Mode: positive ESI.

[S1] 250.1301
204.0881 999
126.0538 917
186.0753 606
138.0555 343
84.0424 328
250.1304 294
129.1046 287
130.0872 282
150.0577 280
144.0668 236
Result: Composition C10H20NO6+; not identified further. A better scan would help confirm this. Retention time: 1.5 min.

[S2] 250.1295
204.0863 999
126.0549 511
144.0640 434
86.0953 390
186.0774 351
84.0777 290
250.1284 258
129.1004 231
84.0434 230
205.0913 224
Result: Ion formula probably C10H20NO6+. A better scan would help confirm this. Retention time: 1.5 min.

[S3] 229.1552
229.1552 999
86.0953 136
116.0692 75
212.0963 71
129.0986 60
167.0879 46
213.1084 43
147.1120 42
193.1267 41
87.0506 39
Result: Composition C11H21N2O3+; not identified further. A better scan would help confirm this. Retention time: 1.5 min.

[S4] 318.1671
201.0872 999 C8H13N2O4+ (loss of C5H11NO2)
173.0956 854 C12H13O+ (loss of CH11N3O5)
173.1280 818 C8H17N2O2+ (loss of C5H7NO4)
201.1247 665 C12H15N3+•
316.1855 591
318.1659 580 precursor
200.1408 437
228.1389 430
86.0941 392
171.1126 356 C8H15N2O2+ (loss of C5H9NO4)
Result: Ion C13H24N3O6+, likely [M+H]+ of C13H23N3O6; structure open. A better scan would help confirm this. Estimated probability 0.93. Retention time: 1.5 min.

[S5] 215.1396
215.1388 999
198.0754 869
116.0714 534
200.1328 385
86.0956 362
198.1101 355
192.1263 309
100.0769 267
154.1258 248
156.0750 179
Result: Ion formula probably C10H19N2O3+. Some main peaks are unassigned, so the spectrum may be mixed. Retention time: 1.5 min.

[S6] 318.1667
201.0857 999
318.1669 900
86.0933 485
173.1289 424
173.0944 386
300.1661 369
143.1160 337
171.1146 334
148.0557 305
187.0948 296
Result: Ion formula probably C13H24N3O6+. Retention time: 1.5 min.

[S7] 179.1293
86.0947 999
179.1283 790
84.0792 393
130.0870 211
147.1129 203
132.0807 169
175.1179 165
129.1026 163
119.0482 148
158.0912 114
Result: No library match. Formula: undetermined. Small ions: 132.0807 C9H10N+. Retention time: 1.5 min.

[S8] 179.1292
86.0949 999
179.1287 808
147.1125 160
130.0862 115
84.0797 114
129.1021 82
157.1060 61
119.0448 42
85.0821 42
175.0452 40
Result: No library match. Formula: undetermined. Small ions: 84.0797 C5H10N+. Retention time: 1.6 min.

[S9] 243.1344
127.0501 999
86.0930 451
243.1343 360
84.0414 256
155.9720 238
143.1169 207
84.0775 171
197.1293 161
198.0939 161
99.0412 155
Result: Ion formula probably C11H19N2O4+. Retention time: 1.5 min.

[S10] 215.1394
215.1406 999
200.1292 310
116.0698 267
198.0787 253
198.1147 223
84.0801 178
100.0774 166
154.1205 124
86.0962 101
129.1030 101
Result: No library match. Formula: undetermined. Mass differences fit C5H7NO3 to 86.0962. Small ions: 129.1030 C6H13N2O+, 116.0698 C5H10NO2+, 86.0962 C5H12N+, 84.0801 C5H10N+. Retention time: 1.5 min.

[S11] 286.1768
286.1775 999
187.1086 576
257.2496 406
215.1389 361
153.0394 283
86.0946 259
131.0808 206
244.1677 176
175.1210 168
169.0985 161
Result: Composition C13H24N3O4+; not identified further. A better scan would help confirm this. Retention time: 1.5 min.

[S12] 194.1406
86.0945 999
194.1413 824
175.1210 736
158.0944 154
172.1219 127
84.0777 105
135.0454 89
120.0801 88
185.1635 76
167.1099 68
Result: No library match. Formula: undetermined. Small ions: 120.0801 C8H10N+. Retention time: 1.6 min.

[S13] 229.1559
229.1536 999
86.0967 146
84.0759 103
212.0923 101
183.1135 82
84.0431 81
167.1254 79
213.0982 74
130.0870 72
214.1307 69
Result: Ion formula probably C11H21N2O3+. A better scan would help confirm this. Retention time: 1.5 min.

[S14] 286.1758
257.2489 999
286.1764 899 precursor
187.1085 766 C8H15N2O3+ (loss of C5H9NO)
215.1405 668 C13H17N3+•
244.1658 456 C11H22N3O3+ (loss of C2H2O)
131.0799 435
169.0994 378
116.0711 327 C5H10NO2+ (loss of C8H14N2O2)
159.0757 327 C6H11N2O3+ (loss of C7H13NO)
129.1015 262 C6H13N2O+ (loss of C7H11NO3)
Result: Ion formula probably C13H24N3O4+. A better scan would help confirm this. Estimated probability 0.74. Retention time: 1.5 min.
Ranked candidates for C13H23N3O4 [M+H]+: 41% Ala-Pro-Val, CC(N)C(=O)N1CCCC1C(=O)NC(C(=O)O)C(C)C; 59% not listed

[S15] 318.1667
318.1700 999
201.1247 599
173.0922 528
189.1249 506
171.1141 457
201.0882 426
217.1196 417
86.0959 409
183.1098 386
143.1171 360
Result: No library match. Formula: undetermined. Small ions: 86.0959 C5H12N+. Retention time: 1.5 min.

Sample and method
Source: Mus musculus
Mass spectrometer: maXis
Study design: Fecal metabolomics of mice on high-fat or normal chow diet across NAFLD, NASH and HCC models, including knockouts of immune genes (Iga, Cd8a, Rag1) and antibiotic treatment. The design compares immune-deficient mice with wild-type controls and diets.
Sample: treatment: high-fat diet; health: obese no IgA; method: reverse phase C18, ESI positive, maXis Impact HD; extract: ethanol-water (9:1); strain: C57Bl/6; material: feces; genotype: Iga knockout; time: 11 months; antibiotics: none
Dataset: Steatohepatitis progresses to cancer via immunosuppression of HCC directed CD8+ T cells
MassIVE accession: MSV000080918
